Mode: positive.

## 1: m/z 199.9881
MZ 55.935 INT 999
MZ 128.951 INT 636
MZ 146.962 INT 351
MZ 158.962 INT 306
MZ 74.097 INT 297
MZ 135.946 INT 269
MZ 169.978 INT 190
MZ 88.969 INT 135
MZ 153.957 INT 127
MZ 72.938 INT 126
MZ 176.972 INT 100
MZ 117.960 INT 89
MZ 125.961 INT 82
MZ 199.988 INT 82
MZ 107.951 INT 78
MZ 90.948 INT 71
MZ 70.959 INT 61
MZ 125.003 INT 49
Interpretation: Likely inorganic or metal-containing ion. Confidence 0.80. Elutes at 748 s.

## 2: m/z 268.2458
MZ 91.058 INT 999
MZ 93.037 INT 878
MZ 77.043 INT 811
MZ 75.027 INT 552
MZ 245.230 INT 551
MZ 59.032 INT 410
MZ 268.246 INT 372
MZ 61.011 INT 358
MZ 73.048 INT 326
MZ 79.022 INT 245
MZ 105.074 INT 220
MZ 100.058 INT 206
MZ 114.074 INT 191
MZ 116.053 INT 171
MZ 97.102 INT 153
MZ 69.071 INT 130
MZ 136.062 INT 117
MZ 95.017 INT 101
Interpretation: Formula: undetermined. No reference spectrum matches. Elutes at 748 s.

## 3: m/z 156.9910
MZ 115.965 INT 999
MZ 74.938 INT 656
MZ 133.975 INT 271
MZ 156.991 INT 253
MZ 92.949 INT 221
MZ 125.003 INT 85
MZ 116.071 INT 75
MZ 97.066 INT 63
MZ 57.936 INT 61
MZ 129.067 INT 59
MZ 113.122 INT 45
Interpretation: Likely inorganic or metal-containing ion. Confidence 0.80. Elutes at 754 s.

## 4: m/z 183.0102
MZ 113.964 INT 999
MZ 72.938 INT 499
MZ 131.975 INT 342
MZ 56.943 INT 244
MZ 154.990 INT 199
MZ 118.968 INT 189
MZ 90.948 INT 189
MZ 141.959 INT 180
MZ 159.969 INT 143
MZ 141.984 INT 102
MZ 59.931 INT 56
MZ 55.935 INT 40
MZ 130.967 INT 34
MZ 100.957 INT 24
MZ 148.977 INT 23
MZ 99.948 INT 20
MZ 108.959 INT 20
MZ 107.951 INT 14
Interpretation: Likely inorganic or metal-containing ion. Confidence 0.80. Elutes at 749 s.

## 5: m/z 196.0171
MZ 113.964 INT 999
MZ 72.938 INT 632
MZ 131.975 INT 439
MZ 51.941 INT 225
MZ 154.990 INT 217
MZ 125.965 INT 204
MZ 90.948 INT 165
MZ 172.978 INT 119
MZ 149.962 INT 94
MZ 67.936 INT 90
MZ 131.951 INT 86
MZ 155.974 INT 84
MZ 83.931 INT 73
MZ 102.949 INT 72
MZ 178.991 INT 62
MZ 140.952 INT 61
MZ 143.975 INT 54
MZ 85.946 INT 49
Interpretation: Likely inorganic or metal-containing ion. Confidence 0.80. Elutes at 750 s.

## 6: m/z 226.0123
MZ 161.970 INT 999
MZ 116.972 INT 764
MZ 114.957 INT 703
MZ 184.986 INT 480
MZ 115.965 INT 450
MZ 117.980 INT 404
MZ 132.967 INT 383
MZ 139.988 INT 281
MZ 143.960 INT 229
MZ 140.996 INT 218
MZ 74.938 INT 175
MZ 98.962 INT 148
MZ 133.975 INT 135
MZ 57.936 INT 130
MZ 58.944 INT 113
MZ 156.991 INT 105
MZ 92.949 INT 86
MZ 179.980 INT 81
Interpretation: Likely inorganic or metal-containing ion. Confidence 0.80. Elutes at 749 s.

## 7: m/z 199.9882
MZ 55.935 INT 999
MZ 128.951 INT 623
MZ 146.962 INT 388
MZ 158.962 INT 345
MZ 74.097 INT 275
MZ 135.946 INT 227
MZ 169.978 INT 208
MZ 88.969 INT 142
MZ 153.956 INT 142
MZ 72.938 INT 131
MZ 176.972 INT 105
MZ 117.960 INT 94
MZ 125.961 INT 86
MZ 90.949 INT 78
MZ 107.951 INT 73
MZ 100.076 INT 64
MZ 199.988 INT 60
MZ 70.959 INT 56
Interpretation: Likely inorganic or metal-containing ion. Confidence 0.80. Elutes at 754 s.

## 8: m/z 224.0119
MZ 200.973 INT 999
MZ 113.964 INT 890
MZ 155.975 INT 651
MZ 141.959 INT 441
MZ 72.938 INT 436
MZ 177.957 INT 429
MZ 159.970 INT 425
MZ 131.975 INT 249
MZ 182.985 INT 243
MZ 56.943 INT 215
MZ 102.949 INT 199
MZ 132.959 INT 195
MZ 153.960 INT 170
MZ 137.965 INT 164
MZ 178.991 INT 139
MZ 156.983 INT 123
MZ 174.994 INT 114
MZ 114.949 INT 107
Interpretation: Likely inorganic or metal-containing ion. Confidence 0.80. Elutes at 752 s.

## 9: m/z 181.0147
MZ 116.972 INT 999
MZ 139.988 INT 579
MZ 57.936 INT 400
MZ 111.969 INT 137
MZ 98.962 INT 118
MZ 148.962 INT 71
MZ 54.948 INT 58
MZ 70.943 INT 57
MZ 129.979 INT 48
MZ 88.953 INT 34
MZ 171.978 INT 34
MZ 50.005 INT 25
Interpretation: Likely inorganic or metal-containing ion. Confidence 0.80. Elutes at 749 s.

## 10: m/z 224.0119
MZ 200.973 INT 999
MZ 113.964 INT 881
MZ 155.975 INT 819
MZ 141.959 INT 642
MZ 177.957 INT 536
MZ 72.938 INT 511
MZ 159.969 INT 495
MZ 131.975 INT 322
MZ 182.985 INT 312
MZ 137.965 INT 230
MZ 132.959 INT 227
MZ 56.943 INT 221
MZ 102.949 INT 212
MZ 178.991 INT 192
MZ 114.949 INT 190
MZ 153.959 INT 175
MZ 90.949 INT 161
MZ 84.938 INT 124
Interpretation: Likely inorganic or metal-containing ion. Confidence 0.80. Elutes at 745 s.

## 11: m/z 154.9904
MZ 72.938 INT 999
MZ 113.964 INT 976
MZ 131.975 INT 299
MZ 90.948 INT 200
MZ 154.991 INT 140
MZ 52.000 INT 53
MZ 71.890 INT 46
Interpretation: Likely inorganic or metal-containing ion. Confidence 0.80. Elutes at 750 s.

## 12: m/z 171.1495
MZ 72.045 INT 999 "C3H6NO+ loss of C6H13N"
MZ 89.072 INT 932 "C3H9N2O+ loss of C6H10"
MZ 171.150 INT 929 "C9H19N2O+ precursor"
MZ 97.008 INT 268
MZ 55.055 INT 261 "C4H7+"
MZ 83.086 INT 253 "C6H11+ loss of C3H8N2O"
MZ 84.045 INT 228 "C4H6NO+ loss of C5H13N"
MZ 130.008 INT 166
MZ 130.051 INT 163
MZ 148.019 INT 137
MZ 120.024 INT 106
MZ 148.977 INT 82
MZ 125.961 INT 50
MZ 78.998 INT 39
MZ 130.967 INT 36
MZ 65.915 INT 30
MZ 143.039 INT 27
MZ 51.917 INT 26
Interpretation: Likely formula C9H18N2O ([M+H]+, ion C9H19N2O+). Confidence 0.81. Elutes at 755 s.
Structure candidates for C9H18N2O [M+H]+, most likely first: 49% 3-Cyclohexyl-1,1-dimethylurea, CN(C)C(=O)NC1CCCCC1 | 51% not listed

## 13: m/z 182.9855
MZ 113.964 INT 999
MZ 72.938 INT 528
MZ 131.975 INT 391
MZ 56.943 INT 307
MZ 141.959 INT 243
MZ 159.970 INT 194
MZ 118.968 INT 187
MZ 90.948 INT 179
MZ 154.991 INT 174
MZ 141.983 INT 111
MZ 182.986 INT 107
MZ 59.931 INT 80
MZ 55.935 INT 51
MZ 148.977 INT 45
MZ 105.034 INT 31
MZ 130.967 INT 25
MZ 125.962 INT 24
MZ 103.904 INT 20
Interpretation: Likely inorganic or metal-containing ion. Confidence 0.80. Elutes at 754 s.

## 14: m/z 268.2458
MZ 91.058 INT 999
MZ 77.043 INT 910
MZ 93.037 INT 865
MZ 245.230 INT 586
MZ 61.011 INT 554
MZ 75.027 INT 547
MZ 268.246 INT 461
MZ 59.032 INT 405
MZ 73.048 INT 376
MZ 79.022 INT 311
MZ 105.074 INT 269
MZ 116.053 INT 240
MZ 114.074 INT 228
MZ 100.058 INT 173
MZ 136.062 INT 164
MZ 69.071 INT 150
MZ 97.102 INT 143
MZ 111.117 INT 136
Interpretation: Formula: undetermined. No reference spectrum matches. Elutes at 754 s.

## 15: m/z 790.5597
MZ 184.074 INT 999 "C5H15NO4P+"
MZ 86.097 INT 592 "C5H12N+"
MZ 125.000 INT 254 "C2H6O4P+"
MZ 60.082 INT 191 "C3H10N+"
MZ 71.074 INT 69
MZ 185.077 INT 48
MZ 104.107 INT 36
MZ 772.548 INT 33
MZ 98.985 INT 32
MZ 56.050 INT 32
MZ 87.100 INT 28
MZ 186.079 INT 25
MZ 57.071 INT 21
MZ 71.086 INT 21
MZ 58.066 INT 17
MZ 67.055 INT 12
MZ 691.881 INT 12
MZ 197.186 INT 11
Interpretation: A weak lead: PC 34:2;O2, C42H80NO10P, [M+H]+. Confidence 0.64. Elutes at 755 s.

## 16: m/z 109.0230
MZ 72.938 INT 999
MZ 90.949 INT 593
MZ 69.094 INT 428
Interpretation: Likely inorganic or metal-containing ion. This scan alone may not settle the call. Confidence 0.78. Elutes at 750 s.

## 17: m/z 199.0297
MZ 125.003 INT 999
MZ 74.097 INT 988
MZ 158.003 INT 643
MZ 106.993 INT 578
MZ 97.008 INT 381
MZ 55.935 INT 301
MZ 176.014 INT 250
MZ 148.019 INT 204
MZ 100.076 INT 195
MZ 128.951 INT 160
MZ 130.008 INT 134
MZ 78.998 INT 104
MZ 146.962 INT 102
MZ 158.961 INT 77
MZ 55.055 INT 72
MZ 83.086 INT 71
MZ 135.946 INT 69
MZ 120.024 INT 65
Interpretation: Small ions: 55.055 C4H7+. Formula: undetermined. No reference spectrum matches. Elutes at 751 s.

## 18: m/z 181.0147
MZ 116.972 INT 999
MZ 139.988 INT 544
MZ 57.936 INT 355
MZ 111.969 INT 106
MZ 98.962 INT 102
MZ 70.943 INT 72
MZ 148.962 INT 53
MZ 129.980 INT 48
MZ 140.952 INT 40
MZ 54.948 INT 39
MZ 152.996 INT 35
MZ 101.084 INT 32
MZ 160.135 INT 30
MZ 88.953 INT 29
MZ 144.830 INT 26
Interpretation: Likely inorganic or metal-containing ion. Confidence 0.80. Elutes at 755 s.

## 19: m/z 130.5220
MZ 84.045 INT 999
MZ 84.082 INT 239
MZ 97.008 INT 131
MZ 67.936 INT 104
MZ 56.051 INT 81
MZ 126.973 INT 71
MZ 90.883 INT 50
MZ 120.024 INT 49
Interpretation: Formula: undetermined. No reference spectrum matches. Elutes at 753 s.

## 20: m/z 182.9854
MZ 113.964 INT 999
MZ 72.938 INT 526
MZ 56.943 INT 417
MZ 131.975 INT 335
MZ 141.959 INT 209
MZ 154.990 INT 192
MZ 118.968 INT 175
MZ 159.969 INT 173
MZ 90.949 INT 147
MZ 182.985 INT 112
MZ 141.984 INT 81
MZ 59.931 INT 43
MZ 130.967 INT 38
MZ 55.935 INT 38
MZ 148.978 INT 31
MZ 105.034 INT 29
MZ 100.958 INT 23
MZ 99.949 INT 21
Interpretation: Likely inorganic or metal-containing ion. Confidence 0.80. Elutes at 747 s.

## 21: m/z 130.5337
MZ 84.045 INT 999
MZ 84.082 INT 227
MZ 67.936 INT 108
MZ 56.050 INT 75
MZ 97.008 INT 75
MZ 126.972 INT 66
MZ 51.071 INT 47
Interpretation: Formula: undetermined. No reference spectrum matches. Elutes at 754 s.

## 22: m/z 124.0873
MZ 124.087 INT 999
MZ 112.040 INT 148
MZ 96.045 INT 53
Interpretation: Tentative composition C6H10N3+. Elutes at 750 s.

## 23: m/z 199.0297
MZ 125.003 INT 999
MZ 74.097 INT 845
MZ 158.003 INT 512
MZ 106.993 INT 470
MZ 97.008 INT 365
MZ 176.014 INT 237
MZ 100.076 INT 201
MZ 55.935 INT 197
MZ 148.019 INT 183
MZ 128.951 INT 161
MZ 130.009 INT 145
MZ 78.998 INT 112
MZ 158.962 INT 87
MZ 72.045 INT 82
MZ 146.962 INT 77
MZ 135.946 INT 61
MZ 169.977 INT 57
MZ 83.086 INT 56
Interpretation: Small ions: 72.045 C3H6NO+. Formula: undetermined. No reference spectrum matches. Elutes at 744 s.

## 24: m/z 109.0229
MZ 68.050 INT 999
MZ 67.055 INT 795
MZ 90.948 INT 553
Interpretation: Likely inorganic or metal-containing ion. This scan alone may not settle the call. Confidence 0.78. Elutes at 744 s.

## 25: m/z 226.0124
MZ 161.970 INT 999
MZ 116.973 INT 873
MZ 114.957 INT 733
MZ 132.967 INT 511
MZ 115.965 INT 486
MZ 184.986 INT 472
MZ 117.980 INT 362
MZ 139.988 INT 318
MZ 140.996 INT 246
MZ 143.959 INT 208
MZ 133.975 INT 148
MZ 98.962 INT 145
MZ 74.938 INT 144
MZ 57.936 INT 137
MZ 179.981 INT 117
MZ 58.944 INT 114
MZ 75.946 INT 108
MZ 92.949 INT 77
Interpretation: Likely inorganic or metal-containing ion. Confidence 0.80. Elutes at 756 s.

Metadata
Organism: Mus musculus
Acquired on: Q Exactive
Preparation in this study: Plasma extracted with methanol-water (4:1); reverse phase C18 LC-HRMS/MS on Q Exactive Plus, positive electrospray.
Run details: health: healthy; material: blood plasma; treatment: prebiotic; strain: C57Bl/6j; method: C18 positive, Q Exactive Plus; extract: methanol-water (4:1)
Project: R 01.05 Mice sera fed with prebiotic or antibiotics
